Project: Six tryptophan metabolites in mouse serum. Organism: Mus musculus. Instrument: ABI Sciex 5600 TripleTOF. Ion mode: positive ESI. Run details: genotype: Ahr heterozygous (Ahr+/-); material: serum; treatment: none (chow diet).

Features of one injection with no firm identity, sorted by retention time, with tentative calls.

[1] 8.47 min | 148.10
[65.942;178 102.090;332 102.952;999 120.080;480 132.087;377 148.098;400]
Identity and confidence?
Reads as inorganic or metal-containing ion. This scan alone may not settle the call. Estimated probability 0.78.

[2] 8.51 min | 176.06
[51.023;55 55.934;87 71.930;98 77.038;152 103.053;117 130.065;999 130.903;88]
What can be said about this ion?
Reads as inorganic or metal-containing ion. This scan alone may not settle the call. Estimated probability 0.78.

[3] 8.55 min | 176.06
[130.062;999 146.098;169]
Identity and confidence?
Reads as inorganic or metal-containing ion. This scan alone may not settle the call. Estimated probability 0.78.
